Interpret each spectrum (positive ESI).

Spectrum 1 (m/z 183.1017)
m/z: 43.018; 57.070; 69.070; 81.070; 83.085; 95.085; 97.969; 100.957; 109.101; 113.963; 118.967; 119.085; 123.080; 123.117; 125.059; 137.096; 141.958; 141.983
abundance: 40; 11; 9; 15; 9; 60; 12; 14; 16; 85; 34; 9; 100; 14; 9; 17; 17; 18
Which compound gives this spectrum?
C10H15O3+; most likely C10H14O3 as [M+H]+. No structure assigned. The spectrum may be mixed. Elutes at 785 s. Collision energy 20.
Assigned peaks: 43.018 C2H3O+ loss of C8H12O2; 57.070 C4H9+ loss of C6H6O3; 69.070 C5H9+ loss of C5H6O3; 81.070 C6H9+ loss of C4H6O3; 83.085 C6H11+ loss of C4H4O3; 95.085 C7H11+ loss of C3H4O3; 109.101 C8H13+ loss of C2H2O3; 119.085 C9H11+ loss of CH2O2 + H2O; 123.080 C8H11O+ loss of C2H4O2; 125.059 C7H9O2+ loss of C3H6O; 137.096 C9H13O+ loss of CH2O2

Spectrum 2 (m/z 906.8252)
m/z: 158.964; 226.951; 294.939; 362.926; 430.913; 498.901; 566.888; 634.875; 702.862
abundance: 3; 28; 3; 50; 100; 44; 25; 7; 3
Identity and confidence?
Reads as salt cluster ion (C13H13O26Na14+). Elutes at 61 s. Collision energy 20.

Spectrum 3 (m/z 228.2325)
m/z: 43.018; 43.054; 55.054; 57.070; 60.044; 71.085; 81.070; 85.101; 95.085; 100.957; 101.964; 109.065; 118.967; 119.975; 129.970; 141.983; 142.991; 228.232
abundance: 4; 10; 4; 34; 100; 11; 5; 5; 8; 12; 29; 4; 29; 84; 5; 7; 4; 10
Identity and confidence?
C14H30NO+; most likely C14H29NO as [M+H]+. No structure assigned. Elutes at 914 s. Collision energy 35.

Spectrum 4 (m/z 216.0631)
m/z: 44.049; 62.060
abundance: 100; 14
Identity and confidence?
[M+H]+ of C5H14NO6P, probably glycerol-3-phosphoethanolamine, NCCOP(=O)(O)OCC(O)CO. Elutes at 71 s. Collision energy 20.
Chance of each structure for C5H14NO6P [M+H]+: glycerol-3-phosphoethanolamine, NCCOP(=O)(O)OCC(O)CO: 77%; other: 23%
Assigned peaks: 44.049 C2H6N+ loss of C3H9O6P; 62.060 C2H8NO+ loss of C3H7O5P

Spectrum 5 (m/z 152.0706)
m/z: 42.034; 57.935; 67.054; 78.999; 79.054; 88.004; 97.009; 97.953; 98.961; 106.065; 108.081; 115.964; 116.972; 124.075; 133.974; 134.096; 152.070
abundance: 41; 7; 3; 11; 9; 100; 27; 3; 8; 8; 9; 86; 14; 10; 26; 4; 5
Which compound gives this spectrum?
Ion formula probably C8H10NO2+. Much of the strong signal is not assigned to this ion. Elutes at 908 s. Collision energy 45.

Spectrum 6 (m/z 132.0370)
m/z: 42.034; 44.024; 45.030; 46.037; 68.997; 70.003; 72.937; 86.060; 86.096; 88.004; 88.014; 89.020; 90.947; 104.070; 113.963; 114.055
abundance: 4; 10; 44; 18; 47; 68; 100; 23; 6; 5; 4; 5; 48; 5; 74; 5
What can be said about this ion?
No confident formula. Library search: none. Elutes at 114 s. Collision energy 20.

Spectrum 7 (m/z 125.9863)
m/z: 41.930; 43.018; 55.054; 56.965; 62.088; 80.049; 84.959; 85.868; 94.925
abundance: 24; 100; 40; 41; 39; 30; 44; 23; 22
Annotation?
No confident formula. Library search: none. Elutes at 689 s. Collision energy 35.

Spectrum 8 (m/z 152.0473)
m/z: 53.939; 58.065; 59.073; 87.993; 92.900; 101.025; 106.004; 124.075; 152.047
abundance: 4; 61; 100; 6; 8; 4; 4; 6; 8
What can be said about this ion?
Small ions: 58.065 C3H8N+. Candidate ion formulas, none certain: C5H11ClNO2+ 0.27; C4H11NO3P+ 0.08. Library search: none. Elutes at 161 s. Collision energy 35.

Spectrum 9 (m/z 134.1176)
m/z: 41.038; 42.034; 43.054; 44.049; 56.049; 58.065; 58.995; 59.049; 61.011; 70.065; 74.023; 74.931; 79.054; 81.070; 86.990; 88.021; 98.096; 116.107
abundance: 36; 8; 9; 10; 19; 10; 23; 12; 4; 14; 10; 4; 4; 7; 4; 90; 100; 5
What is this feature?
Tentatively Diisopropanolamine, CC(O)CNCC(C)O (C6H15NO2, [M+H]+). Likely class: Organooxygen compounds. Elutes at 81 s. Collision energy 35.
Chance of each structure for C6H15NO2 [M+H]+: Diisopropanolamine, CC(O)CNCC(C)O: 56%; other: 44%
Assigned peaks: 41.038 C3H5+ loss of C3H11NO2; 42.034 C2H4N+ loss of C4H12O2; 43.054 C3H7+ loss of C3H9NO2; 44.049 C2H6N+ loss of C4H10O2; 56.049 C3H6N+ loss of C3H10O2; 58.065 C3H8N+ loss of C3H8O2; 59.049 C3H7O+ loss of C3H9NO; 70.065 C4H8N+ loss of C2H8O2; 81.070 C6H9+ loss of 2 H2O + NH3; 98.096 C6H12N+ loss of 2 H2O; 116.107 C6H14NO+ loss of H2O

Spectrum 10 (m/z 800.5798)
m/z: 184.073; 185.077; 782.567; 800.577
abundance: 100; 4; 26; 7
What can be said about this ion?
A weak lead: PC 36:3;O, C44H82NO9P, [M+H]+. The call may need more than this one scan. Elutes at 864 s. Collision energy 20.
Assigned peaks: 184.073 C5H15NO4P+; 782.567 C44H81NO8P+ loss of H2O; 800.577 C44H83NO9P+ precursor

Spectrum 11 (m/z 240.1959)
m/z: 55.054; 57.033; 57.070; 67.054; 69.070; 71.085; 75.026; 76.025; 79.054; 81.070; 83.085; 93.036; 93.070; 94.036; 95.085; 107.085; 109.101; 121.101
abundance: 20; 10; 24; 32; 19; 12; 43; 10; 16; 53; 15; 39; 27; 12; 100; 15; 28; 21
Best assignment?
Small ions: 121.101 C9H13+, 109.101 C8H13+, 107.085 C8H11+, 95.085 C7H11+, 93.070 C7H9+, 83.085 C6H11+, 81.070 C6H9+, 79.054 C6H7+, 71.085 C5H11+, 69.070 C5H9+, 67.054 C5H7+, 57.070 C4H9+, 57.033 C3H5O+, 55.054 C4H7+. No confident formula. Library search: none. Elutes at 775 s. Collision energy 35.

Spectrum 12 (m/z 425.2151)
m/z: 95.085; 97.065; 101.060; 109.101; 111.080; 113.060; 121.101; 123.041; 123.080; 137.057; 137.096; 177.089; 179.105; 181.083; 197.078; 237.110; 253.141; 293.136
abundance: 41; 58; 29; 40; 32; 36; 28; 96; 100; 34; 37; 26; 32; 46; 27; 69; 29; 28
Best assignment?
Ion formula probably C20H34NaO8+. Elutes at 801 s. Collision energy 35.
Assigned peaks: 95.085 C7H11+; 97.065 C6H9O+; 101.060 C5H9O2+; 109.101 C8H13+; 111.080 C7H11O+; 113.060 C6H9O2+; 121.101 C9H13+; 123.041 C5H8NaO2+; 123.080 C8H11O+; 137.057 C6H10NaO2+; 137.096 C9H13O+; 177.089 C9H14NaO2+; 179.105 C11H15O2+; 181.083 C8H14NaO3+; 197.078 C8H14NaO4+; 237.110 C11H18NaO4+ loss of C9H16O4; 253.141 C12H22NaO4+ loss of C8H12O4; 293.136 C14H22NaO5+ loss of C6H12O3

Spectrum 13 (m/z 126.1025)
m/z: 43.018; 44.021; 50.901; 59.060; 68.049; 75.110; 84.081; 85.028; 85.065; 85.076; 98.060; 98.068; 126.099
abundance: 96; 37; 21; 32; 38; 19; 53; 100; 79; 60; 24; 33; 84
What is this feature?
Small ions: 85.076 C4H9N2+, 85.065 C5H9O+, 84.081 C5H10N+, 68.049 C4H6N+, 59.060 C2H7N2+. Possible markers: 84.081 (lysine or pipecolate immonium). No confident formula. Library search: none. Elutes at 905 s. Collision energy 20.

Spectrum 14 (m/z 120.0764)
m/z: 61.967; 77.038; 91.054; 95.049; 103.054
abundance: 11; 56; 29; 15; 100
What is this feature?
No confident formula. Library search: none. The spectrum may be mixed. Elutes at 317 s. Collision energy 45.

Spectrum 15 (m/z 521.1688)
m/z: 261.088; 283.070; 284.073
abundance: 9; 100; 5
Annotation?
No confident formula. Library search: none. Elutes at 67 s. Collision energy 35.

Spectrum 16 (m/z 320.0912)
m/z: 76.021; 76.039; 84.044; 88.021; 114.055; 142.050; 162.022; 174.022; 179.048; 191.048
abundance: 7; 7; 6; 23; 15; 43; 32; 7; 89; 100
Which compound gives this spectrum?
C11H18N3O6S+; most likely C11H17N3O6S as [M+H]+. No structure assigned. Likely class: Carboxylic acids and derivatives. Elutes at 125 s. Collision energy 20.
Chance of each structure for C11H17N3O6S [M+H]+: NC(CSCN1C(=O)CCC1C(=O)O)C(=O)NCC(=O)O: 19%; other: 81%
Assigned peaks: 76.021 C2H6NS+; 76.039 C2H6NO2+; 84.044 C4H6NO+; 88.021 C3H6NS+; 114.055 C5H8NO2+; 142.050 C6H8NO3+ loss of C5H10N2O3S; 162.022 C5H8NO3S+ loss of C6H10N2O3; 174.022 C6H8NO3S+ loss of C5H10N2O3; 179.048 C5H11N2O3S+ loss of C6H7NO3; 191.048 C6H11N2O3S+ loss of C5H7NO3

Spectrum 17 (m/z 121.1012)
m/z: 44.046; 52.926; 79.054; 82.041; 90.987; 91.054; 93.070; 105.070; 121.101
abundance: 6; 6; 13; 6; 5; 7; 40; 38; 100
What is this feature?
Mass differences fit C2H4 to 93.070, C3H6 to 79.054. Small ions: 105.070 C8H9+, 93.070 C7H9+, 91.054 C7H7+, 79.054 C6H7+. Possible markers: 91.054 (benzyl or tropylium). No confident formula. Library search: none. Elutes at 907 s. Collision energy 20.

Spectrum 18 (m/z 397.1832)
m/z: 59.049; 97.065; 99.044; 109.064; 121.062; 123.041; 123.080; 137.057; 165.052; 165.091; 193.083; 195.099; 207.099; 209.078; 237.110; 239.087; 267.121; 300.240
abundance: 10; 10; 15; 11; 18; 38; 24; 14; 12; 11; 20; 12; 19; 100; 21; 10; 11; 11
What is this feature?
Ion formula probably C18H30NaO8+. The call may need more than this one scan. Elutes at 722 s. Collision energy 35.
Assigned peaks: 59.049 C3H7O+; 97.065 C6H9O+; 99.044 C5H7O2+; 109.064 C7H9O+; 121.062 C6H10NaO+; 123.041 C5H8NaO2+; 123.080 C8H11O+; 137.057 C6H10NaO2+; 165.052 C7H10NaO3+; 165.091 C10H13O2+; 193.083 C9H14NaO3+; 195.099 C9H16NaO3+; 207.099 C10H16NaO3+ loss of C8H14O5; 209.078 C9H14NaO4+ loss of C9H16O4; 237.110 C11H18NaO4+ loss of C7H12O4; 267.121 C12H20NaO5+ loss of C6H10O3

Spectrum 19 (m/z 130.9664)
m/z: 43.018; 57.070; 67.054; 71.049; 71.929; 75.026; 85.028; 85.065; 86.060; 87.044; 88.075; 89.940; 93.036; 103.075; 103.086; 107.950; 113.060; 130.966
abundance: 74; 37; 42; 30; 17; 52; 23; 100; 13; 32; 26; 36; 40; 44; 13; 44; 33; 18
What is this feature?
No confident formula. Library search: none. Elutes at 51 s. Collision energy 20.

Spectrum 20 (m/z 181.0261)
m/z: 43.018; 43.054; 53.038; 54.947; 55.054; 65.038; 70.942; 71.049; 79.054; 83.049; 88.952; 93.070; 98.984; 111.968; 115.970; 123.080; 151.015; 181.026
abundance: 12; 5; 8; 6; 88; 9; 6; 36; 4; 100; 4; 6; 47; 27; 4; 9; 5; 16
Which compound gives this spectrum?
Ion formula probably C5H10O5P+. Elutes at 135 s. Collision energy 35.
Assigned peaks: 43.018 C2H3O+ loss of C3H7O4P; 43.054 C3H7+ loss of C2H3O5P; 53.038 C4H5+ loss of CH5O5P; 55.054 C4H7+ loss of CH3O5P; 65.038 C5H5+ loss of H5O5P; 71.049 C4H7O+ loss of CH3O4P; 83.049 C5H7O+ loss of H3PO4; 98.984 H4O4P+ loss of C5H6O; 151.015 C4H8O4P+ loss of CH2O; 181.026 C5H10O5P+ precursor

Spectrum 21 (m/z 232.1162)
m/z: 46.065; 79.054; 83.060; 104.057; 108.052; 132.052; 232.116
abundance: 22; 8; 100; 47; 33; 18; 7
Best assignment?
Small ions: 83.060 C4H7N2+, 79.054 C6H7+, 46.065 C2H8N+. No confident formula. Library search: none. Elutes at 605 s. Collision energy 35.

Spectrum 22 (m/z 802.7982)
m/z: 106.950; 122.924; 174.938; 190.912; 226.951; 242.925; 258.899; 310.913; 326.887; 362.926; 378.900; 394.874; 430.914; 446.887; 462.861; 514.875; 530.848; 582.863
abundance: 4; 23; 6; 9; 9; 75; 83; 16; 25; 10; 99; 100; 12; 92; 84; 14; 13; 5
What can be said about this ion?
Reads as salt cluster ion (C11H7O18F6Na8K2+). Elutes at 64 s. Collision energy 20.

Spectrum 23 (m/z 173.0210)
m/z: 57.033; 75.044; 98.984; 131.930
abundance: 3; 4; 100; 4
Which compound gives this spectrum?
Tentatively Glycerol 3-phosphate, O=P(O)(O)OCC(O)CO (C3H9O6P, [M+H]+). Elutes at 76 s. Collision energy 20.
Chance of each structure for C3H9O6P [M+H]+: Glycerol 3-phosphate, O=P(O)(O)OCC(O)CO: 52%; Glycerol 2-phosphate, O=P(O)(O)OC(CO)CO: 13%; other: 35%
Assigned peaks: 98.984 H4O4P+ loss of C3H6O2

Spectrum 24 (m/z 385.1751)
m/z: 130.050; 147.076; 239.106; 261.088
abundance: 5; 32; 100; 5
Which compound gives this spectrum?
Small ions: 147.076 C5H11N2O3+, 130.050 C5H8NO3+. Candidate ion formulas, none certain: C21H25N2O5+ 0.11. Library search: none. Elutes at 69 s. Collision energy 20.

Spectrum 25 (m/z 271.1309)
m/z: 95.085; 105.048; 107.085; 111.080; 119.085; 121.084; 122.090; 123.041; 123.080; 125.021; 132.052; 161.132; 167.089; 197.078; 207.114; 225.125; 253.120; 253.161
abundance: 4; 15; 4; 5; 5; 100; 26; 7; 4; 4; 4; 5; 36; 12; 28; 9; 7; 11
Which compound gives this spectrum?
Small ions: 119.085 C9H11+, 111.080 C7H11O+. No confident formula. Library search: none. The spectrum may be mixed. Elutes at 644 s. Collision energy 20.

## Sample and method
Sample origin: Homo sapiens
MS platform: Thermo Orbitrap Fusion Lumos Tribrid
Sample: health: leukemia, short-term responder to CD19 CAR T therapy; treatment: rapamycin (mTOR inhibitor); method: reversed-phase positive mode; material: CAR-T cells; outcome: Short term responders
Title: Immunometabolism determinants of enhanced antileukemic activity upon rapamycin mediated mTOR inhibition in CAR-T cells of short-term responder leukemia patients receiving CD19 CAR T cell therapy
